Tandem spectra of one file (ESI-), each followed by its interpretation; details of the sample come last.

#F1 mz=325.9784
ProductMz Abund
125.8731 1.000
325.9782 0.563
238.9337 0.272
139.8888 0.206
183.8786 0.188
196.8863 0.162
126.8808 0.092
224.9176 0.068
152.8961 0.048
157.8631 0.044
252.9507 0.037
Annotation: Likely inorganic or metal-containing ion.

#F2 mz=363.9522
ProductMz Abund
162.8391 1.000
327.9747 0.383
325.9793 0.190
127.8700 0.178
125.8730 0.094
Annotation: Likely inorganic or metal-containing ion.

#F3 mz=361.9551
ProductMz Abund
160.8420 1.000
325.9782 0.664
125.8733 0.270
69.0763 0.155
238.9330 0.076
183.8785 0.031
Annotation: Likely inorganic or metal-containing ion.

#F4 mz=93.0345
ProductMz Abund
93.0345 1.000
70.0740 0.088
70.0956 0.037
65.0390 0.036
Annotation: Ion formula probably C6H5O-.

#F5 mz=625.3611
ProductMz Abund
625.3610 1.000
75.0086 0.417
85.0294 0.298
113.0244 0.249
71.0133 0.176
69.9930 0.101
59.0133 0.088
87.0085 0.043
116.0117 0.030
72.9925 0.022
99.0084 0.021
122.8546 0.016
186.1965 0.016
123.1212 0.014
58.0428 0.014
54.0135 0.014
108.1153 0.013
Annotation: By mass alone: 113.0244 C5H5O3-, 99.0084 C4H3O3-, 87.0085 C3H3O3-, 85.0294 C4H5O2-, 75.0086 C2H3O3-. Often a marker: 113.0244 (hexuronic acid or hexose fragment); isomers are possible. Formula candidates: C34H49N4O7-, score 0.14.

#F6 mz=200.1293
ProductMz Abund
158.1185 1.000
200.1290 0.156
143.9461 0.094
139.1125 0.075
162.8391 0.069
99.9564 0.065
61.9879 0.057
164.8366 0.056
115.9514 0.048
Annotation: Mass differences fit C2H2O to 158.1185. Formula candidates: C10H18NO3-, score 0.80. The first would be C10H19NO3 as [M-H]-. Under C10H18NO3-: fragment formulas: 158.1185 C8H16NO2-, 139.1125 C9H15O-.

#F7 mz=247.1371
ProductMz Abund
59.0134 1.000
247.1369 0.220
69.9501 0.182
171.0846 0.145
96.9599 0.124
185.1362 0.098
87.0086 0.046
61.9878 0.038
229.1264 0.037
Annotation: Formula candidates: C12H23O3S-, score 0.81. The first would be C12H24O3S as [M-H]-. Under C12H23O3S-: fragments: 185.1362 C11H21S-, 171.0846 C9H15OS-, 87.0086 C3H3O3-, 59.0134 C2H3O2-.

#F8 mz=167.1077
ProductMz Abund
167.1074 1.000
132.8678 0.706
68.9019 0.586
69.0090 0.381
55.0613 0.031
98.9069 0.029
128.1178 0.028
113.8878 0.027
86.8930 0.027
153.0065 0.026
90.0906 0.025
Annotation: Ion formula probably C10H15O2-. Some main peaks are unassigned, so the spectrum may be mixed.

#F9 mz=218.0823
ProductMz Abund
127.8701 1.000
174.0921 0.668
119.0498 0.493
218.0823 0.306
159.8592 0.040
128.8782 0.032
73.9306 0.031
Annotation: Likely formula C12H13NO3 ([M-H]-, ion C12H12NO3-).
Peaks:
  m/z 119.0498 C8H7O- (loss of C4H5NO2)
  m/z 174.0921 C11H12NO- (loss of CO2)
  m/z 218.0823 precursor

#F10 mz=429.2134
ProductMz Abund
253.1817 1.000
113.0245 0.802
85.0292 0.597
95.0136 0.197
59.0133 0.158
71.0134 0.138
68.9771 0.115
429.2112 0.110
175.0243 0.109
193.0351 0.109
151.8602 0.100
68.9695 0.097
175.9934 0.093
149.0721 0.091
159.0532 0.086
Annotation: Likely formula C21H34O9 ([M-H]-, ion C21H33O9-).
Peaks:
  m/z 59.0133 C2H3O2-
  m/z 71.0134 C3H3O2-
  m/z 85.0292 C4H5O2-
  m/z 95.0136 C5H3O2-
  m/z 113.0245 C5H5O3-
  m/z 175.0243 C6H7O6-
  m/z 193.0351 C6H9O7-
  m/z 429.2112 precursor

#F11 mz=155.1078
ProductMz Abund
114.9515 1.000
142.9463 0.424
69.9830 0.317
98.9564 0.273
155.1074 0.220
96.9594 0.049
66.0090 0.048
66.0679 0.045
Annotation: Ion formula probably C9H15O2-. Some main peaks are unassigned, so the spectrum may be mixed.

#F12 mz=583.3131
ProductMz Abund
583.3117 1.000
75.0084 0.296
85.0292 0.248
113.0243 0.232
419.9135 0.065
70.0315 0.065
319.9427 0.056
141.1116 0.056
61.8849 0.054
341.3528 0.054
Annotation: By mass alone: 113.0243 C5H5O3-, 85.0292 C4H5O2-, 75.0084 C2H3O3-. Often a marker: 113.0243 (hexuronic acid or hexose fragment); isomers are possible.

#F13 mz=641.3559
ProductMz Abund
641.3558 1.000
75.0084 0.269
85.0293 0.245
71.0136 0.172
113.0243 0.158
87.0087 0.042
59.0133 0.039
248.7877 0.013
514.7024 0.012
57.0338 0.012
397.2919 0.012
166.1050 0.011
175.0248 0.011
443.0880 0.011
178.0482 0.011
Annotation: By mass alone: 113.0243 C5H5O3-, 87.0087 C3H3O3-, 85.0293 C4H5O2-, 75.0084 C2H3O3-, 71.0136 C3H3O2-. Often a marker: 113.0243 (hexuronic acid or hexose fragment); isomers are possible. Formula candidates: C33H53O12-, score 0.20; C34H49N4O8-, score 0.12.

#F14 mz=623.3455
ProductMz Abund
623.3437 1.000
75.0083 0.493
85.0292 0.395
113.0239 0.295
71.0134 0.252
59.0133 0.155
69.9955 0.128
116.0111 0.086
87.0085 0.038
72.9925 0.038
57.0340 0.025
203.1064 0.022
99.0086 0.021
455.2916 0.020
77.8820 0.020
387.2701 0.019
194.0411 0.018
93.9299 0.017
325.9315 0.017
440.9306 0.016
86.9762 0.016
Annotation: By mass alone: 113.0239 C5H5O3-, 87.0085 C3H3O3-, 85.0292 C4H5O2-, 75.0083 C2H3O3-, 71.0134 C3H3O2-. Often a marker: 113.0239 (hexuronic acid or hexose fragment); isomers are possible.

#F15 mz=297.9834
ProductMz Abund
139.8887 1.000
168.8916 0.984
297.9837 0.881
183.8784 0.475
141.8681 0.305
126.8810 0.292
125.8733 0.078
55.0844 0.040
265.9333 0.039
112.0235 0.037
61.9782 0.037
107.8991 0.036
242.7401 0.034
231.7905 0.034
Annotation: Likely inorganic or metal-containing ion.

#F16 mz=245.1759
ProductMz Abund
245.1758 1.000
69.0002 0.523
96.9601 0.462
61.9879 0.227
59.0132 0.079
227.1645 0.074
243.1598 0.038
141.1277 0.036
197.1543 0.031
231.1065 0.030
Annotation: Ion formula probably C13H25O4-. Some main peaks are unassigned, so the spectrum may be mixed.

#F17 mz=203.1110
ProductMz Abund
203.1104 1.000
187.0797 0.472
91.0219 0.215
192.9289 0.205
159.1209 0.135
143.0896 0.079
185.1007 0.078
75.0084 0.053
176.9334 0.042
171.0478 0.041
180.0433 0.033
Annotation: Ion formula probably C10H19O2S-.
Peaks:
  m/z 91.0219 C3H7OS- (loss of C7H12O)
  m/z 143.0896 C8H15S- (loss of C2H4O2)
  m/z 159.1209 C9H19S- (loss of CO2)
  m/z 185.1007 C10H17OS- (loss of H2O)
  m/z 187.0797 C9H15O2S- (loss of CH4)
  m/z 203.1104 precursor

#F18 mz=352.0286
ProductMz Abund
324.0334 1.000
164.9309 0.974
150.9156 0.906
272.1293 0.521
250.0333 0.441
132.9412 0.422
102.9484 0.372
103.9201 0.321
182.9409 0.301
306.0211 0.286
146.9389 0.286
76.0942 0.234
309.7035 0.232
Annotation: Likely inorganic or metal-containing ion.

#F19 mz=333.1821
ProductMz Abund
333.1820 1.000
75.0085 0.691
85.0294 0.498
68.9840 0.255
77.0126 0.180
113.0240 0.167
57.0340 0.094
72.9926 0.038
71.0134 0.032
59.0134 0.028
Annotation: Ion formula probably C18H25N2O4-.
Peaks:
  m/z 57.0340 C3H5O-
  m/z 59.0134 C2H3O2-
  m/z 71.0134 C3H3O2-
  m/z 72.9926 C2HO3-
  m/z 75.0085 C2H3O3-
  m/z 85.0294 C4H5O2-
  m/z 113.0240 C5H5O3-
  m/z 333.1820 precursor

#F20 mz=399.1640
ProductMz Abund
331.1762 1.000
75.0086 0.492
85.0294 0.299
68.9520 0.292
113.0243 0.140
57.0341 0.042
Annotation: By mass alone: 113.0243 C5H5O3-, 85.0294 C4H5O2-, 75.0086 C2H3O3-.

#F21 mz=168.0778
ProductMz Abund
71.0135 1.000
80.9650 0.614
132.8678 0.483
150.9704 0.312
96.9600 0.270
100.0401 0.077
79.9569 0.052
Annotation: Likely formula C7H11N3O2 ([M-H]-, ion C7H10N3O2-). Some main peaks are unassigned, so the spectrum may be mixed.

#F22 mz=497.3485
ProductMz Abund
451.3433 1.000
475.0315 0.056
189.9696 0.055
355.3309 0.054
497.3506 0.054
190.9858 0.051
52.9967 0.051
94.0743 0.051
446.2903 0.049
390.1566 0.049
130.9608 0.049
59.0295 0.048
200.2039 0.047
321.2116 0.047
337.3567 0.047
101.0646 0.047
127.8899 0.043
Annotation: Ion formula probably C28H49O7-. Class: Steroids and steroid derivatives.
Peaks:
  m/z 451.3433 C27H47O5- (loss of CH2O2)
  m/z 497.3506 precursor
